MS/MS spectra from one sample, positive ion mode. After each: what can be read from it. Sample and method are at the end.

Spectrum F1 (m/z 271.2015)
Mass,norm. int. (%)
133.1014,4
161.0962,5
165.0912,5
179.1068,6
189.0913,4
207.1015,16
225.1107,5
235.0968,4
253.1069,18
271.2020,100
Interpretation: Formula: undetermined. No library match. It comes off at 4.9 min.

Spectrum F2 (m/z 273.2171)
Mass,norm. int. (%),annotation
116.0709,61,C5H10NO2+ (C9H19NO lost)
213.1962,6,C12H25N2O+ (C2H4O2 lost)
214.1802,100,C12H24NO2+ (C2H5NO lost)
273.2183,24,precursor
Interpretation: C14H29N2O3+; most likely C14H28N2O3 as [M+H]+. No structure assigned. It comes off at 4.9 min.

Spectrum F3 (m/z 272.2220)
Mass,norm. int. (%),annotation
102.0554,6,C4H8NO2+ (C11H22O lost)
116.0709,91,C5H10NO2+ (C10H20O lost)
151.1117,5,
202.0973,6,
214.1801,100,C12H24NO2+ (C3H6O lost)
228.0768,5,
257.1157,10,
272.2227,14,precursor
Interpretation: C15H30NO3+; most likely C15H29NO3 as [M+H]+. No structure assigned. It comes off at 5.6 min.

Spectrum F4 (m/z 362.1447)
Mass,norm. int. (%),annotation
156.0656,38,C7H10NO3+
216.0867,35,C9H14NO5+ (C6H10O4 lost)
235.0962,42,
263.0920,63,C14H15O5+ (CH9NO4 lost)
281.1023,80,C14H17O6+ (CH7NO3 lost)
291.0869,33,C15H15O6+ (H9NO3 lost)
299.1119,47,
309.0971,83,C15H17O7+ (2 H2O + NH3 lost)
327.1068,100,
345.1171,31,
Interpretation: The ion is C15H24NO9+. It comes off at 2.8 min.

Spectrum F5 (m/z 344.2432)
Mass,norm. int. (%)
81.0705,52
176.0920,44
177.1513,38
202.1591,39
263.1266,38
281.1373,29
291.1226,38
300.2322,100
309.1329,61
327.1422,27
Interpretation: Best ion formula, uncertain: C18H34NO5+. Another ion of the same compound would help confirm this. It comes off at 5.1 min.

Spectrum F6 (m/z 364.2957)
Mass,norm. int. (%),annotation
91.0547,11,C7H7+
93.0704,100,C7H9+
100.0762,33,C5H10NO+
107.0859,44,C8H11+
135.1169,74,C10H15+
230.1864,76,C11H24N3O2+ (C10H14 lost)
301.1435,13,
329.1390,13,
346.1682,12,
347.1495,24,
Interpretation: Best ion formula, uncertain: C21H38N3O2+. It comes off at 5.8 min.

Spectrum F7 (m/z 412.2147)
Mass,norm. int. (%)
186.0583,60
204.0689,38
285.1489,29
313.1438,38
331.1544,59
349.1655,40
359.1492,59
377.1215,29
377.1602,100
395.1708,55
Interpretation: Formula: undetermined. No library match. It comes off at 5.4 min.

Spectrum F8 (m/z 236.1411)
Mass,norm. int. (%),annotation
90.0541,9,
117.0702,4,
140.1434,15,C9H18N+ (C2H5ClO2 lost)
161.1326,5,
176.0719,4,
176.1063,50,
176.1199,36,C9H19ClN+ (C2H4O2 lost)
200.1646,93,C11H22NO2+ (HCl lost)
236.1421,100,precursor
Interpretation: Best ion formula, uncertain: C11H23ClNO2+. This spectrum alone may not be enough to confirm it. It comes off at 5.0 min.

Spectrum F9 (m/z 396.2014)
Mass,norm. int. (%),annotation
287.1277,34,C17H19O4+ (C3H11NO3 lost)
315.1223,54,
315.1592,57,C19H23O4+ (CH7NO3 lost)
333.1331,71,
343.1170,40,
343.1543,50,C20H23O5+ (2 H2O + NH3 lost)
361.1277,100,
361.1653,74,C20H25O6+ (H2O + NH3 lost)
379.1380,85,
379.1769,48,C20H27O7+ (NH3 lost)
Interpretation: C20H30NO7+; most likely C20H26O7 as [M+NH4]+. No structure assigned. It comes off at 5.2 min.

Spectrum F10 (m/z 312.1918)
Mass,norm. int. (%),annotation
119.0858,24,C9H11+ (C6H15N3O4 lost)
135.0806,30,C9H11O+ (C6H15N3O3 lost)
231.1017,24,
235.1328,21,C14H19O3+ (CH7N3O lost)
249.1120,31,
266.1396,23,C14H20NO4+ (CH6N2 lost)
277.1080,43,
294.1348,46,
295.1187,54,
312.1915,100,precursor
Interpretation: Best ion formula, uncertain: C15H26N3O4+. This spectrum alone may not be enough to confirm it. It comes off at 4.3 min.
Ranked candidates for C15H25N3O4 [M+H]+: Val-pro-pro, CC(C)C(N)C(=O)N1CCCC1C(=O)N1CCCC1C(=O)O, p=11% | Pro-Val-Pro, CC(C)C(NC(=O)C1CCCN1)C(=O)N1CCCC1C(=O)O, p=8% | something else, p=81%

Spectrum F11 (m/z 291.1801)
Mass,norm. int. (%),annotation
93.0704,30,C7H9+ (C7H18O6 lost)
97.0652,27,C6H9O+ (C8H18O5 lost)
105.0703,25,C8H9+ (C6H18O6 lost)
107.0859,100,C8H11+ (C6H16O6 lost)
113.0600,26,C6H9O2+ (C8H18O4 lost)
121.1014,54,
131.0857,29,C10H11+ (C4H16O6 lost)
139.1117,57,C9H15O+ (C5H12O5 lost)
149.0962,97,C10H13O+ (C4H14O5 lost)
167.1067,93,
Interpretation: C14H27O6+; most likely C14H26O6 as [M+H]+. No structure assigned. This scan alone may not settle the call. It comes off at 5.7 min.

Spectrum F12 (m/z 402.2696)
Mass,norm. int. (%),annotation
81.0705,10,C6H9+
100.0762,100,
114.0917,12,
213.1598,7,
230.1864,62,
402.2687,48,precursor
Interpretation: Best ion formula, uncertain: C17H40NO9+. This spectrum alone may not be enough to confirm it. It comes off at 5.9 min.

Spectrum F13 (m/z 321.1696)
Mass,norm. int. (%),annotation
119.0858,16,C9H11+
121.0650,17,C8H9O+
157.1012,10,C12H13+ (C6H12O5 lost)
243.1382,11,C16H19O2+ (C2H6O3 lost)
257.1528,15,
275.1633,14,
285.1481,10,
303.1227,11,
303.1584,20,
321.1690,100,precursor
Interpretation: C18H25O5+; most likely C18H24O5 as [M+H]+. No structure assigned. It comes off at 5.8 min.

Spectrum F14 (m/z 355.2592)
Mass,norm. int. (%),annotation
93.0704,22,C7H9+
100.0762,100,C5H10NO+
107.0859,22,C8H11+
203.1391,82,C9H19N2O3+ (C10H16O lost)
245.1173,20,
273.1129,19,
291.1233,24,
319.1187,22,
337.1321,22,
355.2621,38,precursor
Interpretation: C19H35N2O4+; most likely C19H34N2O4 as [M+H]+. No structure assigned. It comes off at 4.1 min.

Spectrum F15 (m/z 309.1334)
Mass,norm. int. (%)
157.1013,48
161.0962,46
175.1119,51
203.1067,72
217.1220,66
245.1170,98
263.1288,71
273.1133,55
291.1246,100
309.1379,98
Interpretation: Precursor loses H2O to 291.1246, 2 H2O to 273.1133, CH2O2 to 263.1288, CH2O2 + H2O to 245.1170. By mass alone: 161.0962 C11H13O+, 157.1013 C12H13+. Formula: undetermined. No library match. It comes off at 4.7 min.

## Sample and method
Source given for the study: environmental samples
Instrument: Q Exactive
Preparation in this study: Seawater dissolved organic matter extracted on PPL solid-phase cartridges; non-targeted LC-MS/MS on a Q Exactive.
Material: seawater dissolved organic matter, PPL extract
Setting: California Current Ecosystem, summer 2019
Extract: PPL solid-phase extraction
Project: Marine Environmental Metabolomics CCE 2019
